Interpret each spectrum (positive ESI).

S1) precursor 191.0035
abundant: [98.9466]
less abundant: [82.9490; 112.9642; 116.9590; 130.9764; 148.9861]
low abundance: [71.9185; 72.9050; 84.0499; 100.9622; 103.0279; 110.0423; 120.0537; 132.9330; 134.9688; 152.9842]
Reads as inorganic or metal-containing ion. Estimated probability 0.80. RT 1.2 min.

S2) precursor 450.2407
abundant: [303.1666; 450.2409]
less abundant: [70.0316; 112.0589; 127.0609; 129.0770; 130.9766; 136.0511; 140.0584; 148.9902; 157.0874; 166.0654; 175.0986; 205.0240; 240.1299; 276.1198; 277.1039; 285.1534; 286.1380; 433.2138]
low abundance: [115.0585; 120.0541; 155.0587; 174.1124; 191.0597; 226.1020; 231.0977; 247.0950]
Mass differences fit NH3 to 433.2138. Low-mass fragments fit 174.1124 C8H16NO3+, 166.0654 C12H8N+. Formula: undetermined. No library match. RT 0.6 min.

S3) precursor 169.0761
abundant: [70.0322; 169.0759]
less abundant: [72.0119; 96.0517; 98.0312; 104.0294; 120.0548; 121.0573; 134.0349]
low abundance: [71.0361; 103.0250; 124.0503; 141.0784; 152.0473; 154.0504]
Formula: undetermined. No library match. RT 0.5 min.

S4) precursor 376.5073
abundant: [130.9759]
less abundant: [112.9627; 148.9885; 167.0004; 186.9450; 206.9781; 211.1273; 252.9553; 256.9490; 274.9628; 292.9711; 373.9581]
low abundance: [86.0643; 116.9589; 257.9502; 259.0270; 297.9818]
Reads as inorganic or metal-containing ion. Estimated probability 0.80. RT 0.0 min.

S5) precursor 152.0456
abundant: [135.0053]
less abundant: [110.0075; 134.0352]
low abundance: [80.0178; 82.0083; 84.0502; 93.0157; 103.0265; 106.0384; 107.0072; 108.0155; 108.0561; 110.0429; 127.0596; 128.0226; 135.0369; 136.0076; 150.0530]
Mass differences fit H2O to 134.0352. Best ion formula, uncertain: C6H6N3O2+. A better scan would help confirm this. RT 0.3 min.

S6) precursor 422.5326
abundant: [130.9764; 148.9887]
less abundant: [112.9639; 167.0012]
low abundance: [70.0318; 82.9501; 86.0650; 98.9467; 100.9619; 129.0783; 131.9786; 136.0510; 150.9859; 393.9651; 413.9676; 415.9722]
Reads as inorganic or metal-containing ion. Estimated probability 0.80. RT 1.1 min.

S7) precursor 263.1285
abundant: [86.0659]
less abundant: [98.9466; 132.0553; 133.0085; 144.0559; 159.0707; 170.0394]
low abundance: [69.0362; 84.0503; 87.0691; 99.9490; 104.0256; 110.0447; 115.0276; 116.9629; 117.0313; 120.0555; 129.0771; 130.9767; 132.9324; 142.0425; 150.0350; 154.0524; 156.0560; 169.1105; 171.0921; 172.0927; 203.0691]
Low-mass fragments fit 171.0921 C11H11N2+, 144.0559 C8H6N3+, 132.0553 C7H6N3+, 120.0555 C6H6N3+. Formula: undetermined. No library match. RT 1.0 min.

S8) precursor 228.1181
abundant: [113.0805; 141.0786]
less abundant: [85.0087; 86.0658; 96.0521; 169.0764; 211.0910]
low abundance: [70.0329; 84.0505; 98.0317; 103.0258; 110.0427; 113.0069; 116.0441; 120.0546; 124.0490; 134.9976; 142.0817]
Mass differences fit NH3 to 211.0910. Formula: undetermined. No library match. RT 0.8 min.

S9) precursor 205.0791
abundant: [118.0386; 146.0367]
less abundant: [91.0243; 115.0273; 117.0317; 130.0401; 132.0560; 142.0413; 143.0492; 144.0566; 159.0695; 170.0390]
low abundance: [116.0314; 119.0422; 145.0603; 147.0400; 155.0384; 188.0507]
Formula: undetermined. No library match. RT 0.9 min.

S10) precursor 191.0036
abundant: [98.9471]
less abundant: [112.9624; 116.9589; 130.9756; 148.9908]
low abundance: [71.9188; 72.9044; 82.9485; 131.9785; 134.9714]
Reads as inorganic or metal-containing ion. Estimated probability 0.80. RT 0.2 min.

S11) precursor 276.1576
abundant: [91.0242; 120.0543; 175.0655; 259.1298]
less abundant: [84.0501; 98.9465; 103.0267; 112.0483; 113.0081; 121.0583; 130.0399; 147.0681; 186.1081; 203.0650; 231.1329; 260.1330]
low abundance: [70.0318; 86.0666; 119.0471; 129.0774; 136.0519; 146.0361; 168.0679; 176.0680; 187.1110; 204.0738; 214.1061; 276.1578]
Mass differences fit NH3 to 259.1298. Formula: undetermined. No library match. RT 0.8 min.

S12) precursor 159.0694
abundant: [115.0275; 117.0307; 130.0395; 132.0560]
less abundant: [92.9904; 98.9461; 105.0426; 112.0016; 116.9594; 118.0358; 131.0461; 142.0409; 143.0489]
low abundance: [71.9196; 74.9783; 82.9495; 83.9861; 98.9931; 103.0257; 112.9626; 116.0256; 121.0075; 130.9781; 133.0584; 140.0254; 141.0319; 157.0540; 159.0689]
Formula: undetermined. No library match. RT 0.8 min.

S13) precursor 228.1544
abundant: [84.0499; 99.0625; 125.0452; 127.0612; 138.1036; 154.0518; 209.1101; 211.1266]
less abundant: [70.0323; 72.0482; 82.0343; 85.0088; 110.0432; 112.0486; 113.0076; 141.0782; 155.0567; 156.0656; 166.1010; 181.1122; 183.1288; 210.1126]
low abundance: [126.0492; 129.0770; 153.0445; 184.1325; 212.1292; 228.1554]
Mass differences fit NH3 to 211.1266. Formula: undetermined. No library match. RT 0.4 min.

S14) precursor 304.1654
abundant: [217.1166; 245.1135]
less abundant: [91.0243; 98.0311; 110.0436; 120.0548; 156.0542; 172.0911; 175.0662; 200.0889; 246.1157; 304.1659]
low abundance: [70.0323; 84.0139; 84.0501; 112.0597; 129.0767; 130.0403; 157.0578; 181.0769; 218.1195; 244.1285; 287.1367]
Reads as magnesium adduct ion (MgC14H29O3Cl+). Estimated probability 0.91. RT 1.0 min.

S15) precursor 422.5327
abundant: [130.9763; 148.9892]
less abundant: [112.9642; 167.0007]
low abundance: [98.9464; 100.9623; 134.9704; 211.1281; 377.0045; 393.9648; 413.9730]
Reads as inorganic or metal-containing ion. Estimated probability 0.80. RT 0.0 min.

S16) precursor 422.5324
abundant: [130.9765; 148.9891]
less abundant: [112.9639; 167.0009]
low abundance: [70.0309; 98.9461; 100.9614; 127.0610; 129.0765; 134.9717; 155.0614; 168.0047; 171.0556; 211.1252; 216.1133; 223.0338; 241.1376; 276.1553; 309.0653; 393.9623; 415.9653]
Reads as inorganic or metal-containing ion. Estimated probability 0.80. RT 0.6 min.

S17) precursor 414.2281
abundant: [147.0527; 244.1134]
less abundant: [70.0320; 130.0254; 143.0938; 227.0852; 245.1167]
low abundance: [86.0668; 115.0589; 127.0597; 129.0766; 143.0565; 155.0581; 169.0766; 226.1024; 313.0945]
Reads as magnesium adduct ion (MgC18H36N3O4S+). Estimated probability 0.63. RT 1.3 min.

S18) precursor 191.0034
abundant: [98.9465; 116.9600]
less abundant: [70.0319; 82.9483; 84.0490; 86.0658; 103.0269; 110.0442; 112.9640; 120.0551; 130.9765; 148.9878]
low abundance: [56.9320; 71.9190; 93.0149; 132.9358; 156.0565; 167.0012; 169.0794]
Reads as inorganic or metal-containing ion. Estimated probability 0.80. RT 0.6 min.

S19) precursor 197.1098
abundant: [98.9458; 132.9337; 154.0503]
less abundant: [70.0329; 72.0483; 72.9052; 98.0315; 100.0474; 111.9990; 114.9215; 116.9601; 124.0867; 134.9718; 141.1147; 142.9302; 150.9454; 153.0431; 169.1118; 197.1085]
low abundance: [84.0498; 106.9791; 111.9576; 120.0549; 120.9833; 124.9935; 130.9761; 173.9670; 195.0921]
Formula: undetermined. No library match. RT 1.1 min.

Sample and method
Species named by the depositors: Skin microbe isolates
Acquired on: impact HD
Study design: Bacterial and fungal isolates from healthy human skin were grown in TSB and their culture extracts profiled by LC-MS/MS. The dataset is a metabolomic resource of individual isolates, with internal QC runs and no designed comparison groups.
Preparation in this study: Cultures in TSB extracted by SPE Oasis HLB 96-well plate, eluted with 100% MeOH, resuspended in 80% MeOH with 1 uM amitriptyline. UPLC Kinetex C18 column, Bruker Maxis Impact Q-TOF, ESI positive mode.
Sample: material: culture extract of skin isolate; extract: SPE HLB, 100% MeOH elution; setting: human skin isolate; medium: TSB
Title: Human Skin Microbiome Isolates
Keywords: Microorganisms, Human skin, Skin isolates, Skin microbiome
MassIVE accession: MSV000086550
